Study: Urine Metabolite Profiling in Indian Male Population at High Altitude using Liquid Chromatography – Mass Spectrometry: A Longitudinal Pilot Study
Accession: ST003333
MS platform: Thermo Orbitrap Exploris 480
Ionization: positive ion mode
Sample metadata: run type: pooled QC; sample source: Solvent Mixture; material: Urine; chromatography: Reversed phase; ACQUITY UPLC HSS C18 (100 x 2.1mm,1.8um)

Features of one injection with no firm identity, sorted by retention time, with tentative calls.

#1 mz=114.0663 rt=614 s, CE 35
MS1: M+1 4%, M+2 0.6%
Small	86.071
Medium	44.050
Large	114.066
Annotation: [M+H]+ of C4H7N3O, probably Creatinine, CN1CC(=O)NC1=N. Estimated probability 0.85.
Assigned peaks: 114.066: C4H8N3O+ precursor | 86.071: C3H8N3+ | 44.050: C2H6N+
Possible structures for C4H7N3O [M+H]+ (probability): Creatinine, CN1CC(=O)NC1=N (0.85) | not listed (0.15)

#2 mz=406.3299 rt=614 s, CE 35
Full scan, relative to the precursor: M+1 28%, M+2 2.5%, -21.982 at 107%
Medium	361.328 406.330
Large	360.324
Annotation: Best ion formula, uncertain: C23H45NNaO3+. A better scan would help confirm this. Estimated probability 0.83.
Assigned peaks: 406.330: C23H45NNaO3+ precursor | 360.324: C22H43NNaO+
Possible structures for C23H45NO3 [M+Na]+ (probability): Serinolamide A, CCCCCCCCCCCCCC=CCCC(=O)N(C)C(CO)COC (0.15) | 11-(dodecanoylamino)undecanoic acid, CCCCCCCCCCCC(=O)NCCCCCCCCCCC(=O)O (0.03) | not listed (0.82)

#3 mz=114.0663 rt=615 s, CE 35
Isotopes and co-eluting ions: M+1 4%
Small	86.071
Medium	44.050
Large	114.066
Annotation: [M+H]+ of C4H7N3O, probably Creatinine, CN1CC(=O)NC1=N. Estimated probability 0.85.
Assigned peaks: 114.066: C4H8N3O+ precursor | 86.071: C3H8N3+ | 44.050: C2H6N+
Possible structures for C4H7N3O [M+H]+ (probability): Creatinine, CN1CC(=O)NC1=N (0.85) | not listed (0.15)

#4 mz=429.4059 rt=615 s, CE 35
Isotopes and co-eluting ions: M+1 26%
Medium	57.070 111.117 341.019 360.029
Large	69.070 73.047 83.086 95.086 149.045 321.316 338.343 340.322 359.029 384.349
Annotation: Composition C25H53N2O3+; not identified further. A better scan would help confirm this. Estimated probability 0.95.
Assigned peaks: 384.349: C23H46NO3+ | 340.322: C21H42NO2+ | 338.343: C22H44NO+ | 321.316: C22H41O+ | 111.117: C8H15+ | 95.086: C7H11+ | 83.086: C6H11+ | 69.070: C5H9+ | 57.070: C4H9+

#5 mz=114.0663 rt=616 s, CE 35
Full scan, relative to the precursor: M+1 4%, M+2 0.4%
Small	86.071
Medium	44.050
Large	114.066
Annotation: [M+H]+ of C4H7N3O, probably Creatinine, CN1CC(=O)NC1=N. Estimated probability 0.85.
Assigned peaks: 114.066: C4H8N3O+ precursor | 86.071: C3H8N3+ | 44.050: C2H6N+
Possible structures for C4H7N3O [M+H]+ (probability): Creatinine, CN1CC(=O)NC1=N (0.85) | not listed (0.15)

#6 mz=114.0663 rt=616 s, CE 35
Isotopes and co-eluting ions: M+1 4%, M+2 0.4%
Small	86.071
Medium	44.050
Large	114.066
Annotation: Composition C4H8N3O+; not identified further. Possibly formed in the source. Estimated probability 1.00.
Assigned peaks: 114.066: C4H8N3O+ precursor | 86.071: C3H8N3+ | 44.050: C2H6N+

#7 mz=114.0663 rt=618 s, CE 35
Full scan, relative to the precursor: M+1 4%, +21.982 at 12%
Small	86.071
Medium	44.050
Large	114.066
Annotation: Composition C4H8N3O+; not identified further. Possibly formed in the source. Estimated probability 1.00.
Assigned peaks: 114.066: C4H8N3O+ precursor | 86.071: C3H8N3+ | 44.050: C2H6N+

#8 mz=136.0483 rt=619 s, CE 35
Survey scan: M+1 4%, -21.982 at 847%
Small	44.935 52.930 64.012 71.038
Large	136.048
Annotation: Composition C4H7N3NaO+; not identified further. Another ion of the same compound would help confirm this.

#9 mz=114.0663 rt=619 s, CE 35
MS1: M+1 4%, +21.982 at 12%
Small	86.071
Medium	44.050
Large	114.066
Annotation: Composition C4H8N3O+; not identified further. Possibly formed in the source. Estimated probability 1.00.
Assigned peaks: 114.066: C4H8N3O+ precursor | 86.071: C3H8N3+ | 44.050: C2H6N+

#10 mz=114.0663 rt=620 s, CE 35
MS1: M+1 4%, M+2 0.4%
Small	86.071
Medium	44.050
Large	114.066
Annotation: Composition C4H8N3O+; not identified further. Possibly formed in the source. Estimated probability 1.00.
Assigned peaks: 114.066: C4H8N3O+ precursor | 86.071: C3H8N3+ | 44.050: C2H6N+

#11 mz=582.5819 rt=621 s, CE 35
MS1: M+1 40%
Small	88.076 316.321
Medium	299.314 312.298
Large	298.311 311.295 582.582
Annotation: Formula candidates: C37H76NO3+ (76% of fragment height). Top candidate: [M+H]+ of C37H75NO3. If C37H76NO3+: main product ions: 316.321 C19H42NO2+, 311.295 C20H39O2+, 298.311 C19H40NO+, 88.076 C4H10NO+. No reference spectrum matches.

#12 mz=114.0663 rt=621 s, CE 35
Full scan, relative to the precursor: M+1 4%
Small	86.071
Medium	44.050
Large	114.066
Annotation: Composition C4H8N3O+; not identified further. Possibly formed in the source. Estimated probability 1.00.
Assigned peaks: 114.066: C4H8N3O+ precursor | 86.071: C3H8N3+ | 44.050: C2H6N+

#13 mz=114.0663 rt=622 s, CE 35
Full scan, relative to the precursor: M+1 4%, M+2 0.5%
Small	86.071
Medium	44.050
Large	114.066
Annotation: Composition C4H8N3O+; not identified further. Possibly formed in the source. Estimated probability 1.00.
Assigned peaks: 114.066: C4H8N3O+ precursor | 86.071: C3H8N3+ | 44.050: C2H6N+

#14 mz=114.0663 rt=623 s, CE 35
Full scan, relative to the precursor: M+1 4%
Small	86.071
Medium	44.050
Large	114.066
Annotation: Composition C4H8N3O+; not identified further. Possibly formed in the source. Estimated probability 1.00.
Assigned peaks: 114.066: C4H8N3O+ precursor | 86.071: C3H8N3+ | 44.050: C2H6N+

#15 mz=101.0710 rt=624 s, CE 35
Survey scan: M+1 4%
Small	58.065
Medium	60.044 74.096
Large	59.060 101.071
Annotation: Ion C4H9N2O+, likely [M+H]+ of C4H8N2O; structure open. Estimated probability 0.79.
Assigned peaks: 101.071: C4H9N2O+ precursor | 60.044: C2H6NO+ | 59.060: C2H7N2+ | 58.065: C3H8N+
Possible structures for C4H8N2O [M+H]+ (probability): N-(1-aminoethenyl)acetamide, C=C(N)NC(C)=O (0.19) | N-(methyliminomethyl)acetamide, CN=CNC(C)=O (0.07) | not listed (0.74)

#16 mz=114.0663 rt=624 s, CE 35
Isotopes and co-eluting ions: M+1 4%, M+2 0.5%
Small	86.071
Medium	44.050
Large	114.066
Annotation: Composition C4H8N3O+; not identified further. Possibly formed in the source. Estimated probability 1.00.
Assigned peaks: 114.066: C4H8N3O+ precursor | 86.071: C3H8N3+ | 44.050: C2H6N+

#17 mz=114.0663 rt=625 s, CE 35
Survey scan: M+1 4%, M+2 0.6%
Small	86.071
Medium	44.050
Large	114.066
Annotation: Composition C4H8N3O+; not identified further. Possibly formed in the source. Estimated probability 1.00.
Assigned peaks: 114.066: C4H8N3O+ precursor | 86.071: C3H8N3+ | 44.050: C2H6N+

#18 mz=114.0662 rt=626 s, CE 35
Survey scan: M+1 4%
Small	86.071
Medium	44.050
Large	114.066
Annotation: [M+H]+ of C4H7N3O, probably Creatinine, CN1CC(=O)NC1=N. Estimated probability 0.85.
Assigned peaks: 114.066: C4H8N3O+ precursor | 86.071: C3H8N3+ | 44.050: C2H6N+
Possible structures for C4H7N3O [M+H]+ (probability): Creatinine, CN1CC(=O)NC1=N (0.85) | not listed (0.15)

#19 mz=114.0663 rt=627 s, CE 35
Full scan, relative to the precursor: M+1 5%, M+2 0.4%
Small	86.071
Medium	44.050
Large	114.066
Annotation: [M+H]+ of C4H7N3O, probably Creatinine, CN1CC(=O)NC1=N. Estimated probability 0.85.
Assigned peaks: 114.066: C4H8N3O+ precursor | 86.071: C3H8N3+ | 44.050: C2H6N+
Possible structures for C4H7N3O [M+H]+ (probability): Creatinine, CN1CC(=O)NC1=N (0.85) | not listed (0.15)

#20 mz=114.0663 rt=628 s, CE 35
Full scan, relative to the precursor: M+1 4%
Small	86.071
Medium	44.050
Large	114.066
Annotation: [M+H]+ of C4H7N3O, probably Creatinine, CN1CC(=O)NC1=N. Estimated probability 0.85.
Assigned peaks: 114.066: C4H8N3O+ precursor | 86.071: C3H8N3+ | 44.050: C2H6N+
Possible structures for C4H7N3O [M+H]+ (probability): Creatinine, CN1CC(=O)NC1=N (0.85) | not listed (0.15)

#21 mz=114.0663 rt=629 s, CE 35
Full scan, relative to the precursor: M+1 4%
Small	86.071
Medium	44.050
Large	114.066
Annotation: [M+H]+ of C4H7N3O, probably Creatinine, CN1CC(=O)NC1=N. Estimated probability 0.85.
Assigned peaks: 114.066: C4H8N3O+ precursor | 86.071: C3H8N3+ | 44.050: C2H6N+
Possible structures for C4H7N3O [M+H]+ (probability): Creatinine, CN1CC(=O)NC1=N (0.85) | not listed (0.15)

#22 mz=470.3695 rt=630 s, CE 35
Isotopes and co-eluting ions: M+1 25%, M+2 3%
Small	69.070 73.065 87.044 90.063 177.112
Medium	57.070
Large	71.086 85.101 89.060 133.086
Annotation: Tentatively CCCCCCCCCOCCOCCOCCOCCOCCOCCOCCO or a related isomer (C23H48O8, [M+NH4]+). Class: Organooxygen compounds. Estimated probability 0.52.
Assigned peaks: 177.112: C8H17O4+ | 133.086: C6H13O3+ | 89.060: C4H9O2+ | 87.044: C4H7O2+ | 85.101: C6H13+ | 73.065: C4H9O+ | 71.086: C5H11+ | 69.070: C5H9+ | 57.070: C4H9+
Possible structures for C23H48O8 [M+NH4]+ (probability): CCCCCCCCCOCCOCCOCCOCCOCCOCCOCCO (0.41) | CCC(C)CCCCCOCCOCCOCCOCCOCCOCCOCCO (in silico) (0.03) | CC(C)CCCCCCOCCOCCOCCOCCOCCOCCOCCO (in silico) (0.03) | not listed (0.53)

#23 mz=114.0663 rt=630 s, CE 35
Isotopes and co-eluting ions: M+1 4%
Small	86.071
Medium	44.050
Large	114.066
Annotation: [M+H]+ of C4H7N3O, probably Creatinine, CN1CC(=O)NC1=N. Estimated probability 0.85.
Assigned peaks: 114.066: C4H8N3O+ precursor | 86.071: C3H8N3+ | 44.050: C2H6N+
Possible structures for C4H7N3O [M+H]+ (probability): Creatinine, CN1CC(=O)NC1=N (0.85) | not listed (0.15)

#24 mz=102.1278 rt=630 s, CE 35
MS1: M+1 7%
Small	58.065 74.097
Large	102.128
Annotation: Ion C6H16N+, likely [M+H]+ of C6H15N; structure open. Class: Organonitrogen compounds. Estimated probability 0.91.
Assigned peaks: 102.128: C6H16N+ precursor | 74.097: C4H12N+ | 58.065: C3H8N+
Possible structures for C6H15N [M+H]+ (probability): Triethylamine, CCN(CC)CC (0.49) | not listed (0.51)

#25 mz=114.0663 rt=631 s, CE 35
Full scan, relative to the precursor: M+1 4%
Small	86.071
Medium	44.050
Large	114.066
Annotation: [M+H]+ of C4H7N3O, probably Creatinine, CN1CC(=O)NC1=N. Estimated probability 0.85.
Assigned peaks: 114.066: C4H8N3O+ precursor | 86.071: C3H8N3+ | 44.050: C2H6N+
Possible structures for C4H7N3O [M+H]+ (probability): Creatinine, CN1CC(=O)NC1=N (0.85) | not listed (0.15)

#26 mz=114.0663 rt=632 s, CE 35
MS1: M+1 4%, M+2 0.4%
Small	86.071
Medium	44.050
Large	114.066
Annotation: [M+H]+ of C4H7N3O, probably Creatinine, CN1CC(=O)NC1=N. Estimated probability 0.85.
Assigned peaks: 114.066: C4H8N3O+ precursor | 86.071: C3H8N3+ | 44.050: C2H6N+
Possible structures for C4H7N3O [M+H]+ (probability): Creatinine, CN1CC(=O)NC1=N (0.85) | not listed (0.15)

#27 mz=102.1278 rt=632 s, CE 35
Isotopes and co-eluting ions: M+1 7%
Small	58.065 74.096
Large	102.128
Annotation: Ion C6H16N+, likely [M+H]+ of C6H15N; structure open. Class: Organonitrogen compounds. Estimated probability 0.91.
Assigned peaks: 102.128: C6H16N+ precursor | 74.096: C4H12N+ | 58.065: C3H8N+
Possible structures for C6H15N [M+H]+ (probability): Triethylamine, CCN(CC)CC (0.49) | not listed (0.51)

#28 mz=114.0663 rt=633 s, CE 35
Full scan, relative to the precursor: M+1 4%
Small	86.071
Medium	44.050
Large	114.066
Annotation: [M+H]+ of C4H7N3O, probably Creatinine, CN1CC(=O)NC1=N. Estimated probability 0.85.
Assigned peaks: 114.066: C4H8N3O+ precursor | 86.071: C3H8N3+ | 44.050: C2H6N+
Possible structures for C4H7N3O [M+H]+ (probability): Creatinine, CN1CC(=O)NC1=N (0.85) | not listed (0.15)

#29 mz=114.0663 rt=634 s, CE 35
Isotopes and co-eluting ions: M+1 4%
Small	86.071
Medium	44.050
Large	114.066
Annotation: [M+H]+ of C4H7N3O, probably Creatinine, CN1CC(=O)NC1=N. Estimated probability 0.85.
Assigned peaks: 114.066: C4H8N3O+ precursor | 86.071: C3H8N3+ | 44.050: C2H6N+
Possible structures for C4H7N3O [M+H]+ (probability): Creatinine, CN1CC(=O)NC1=N (0.85) | not listed (0.15)
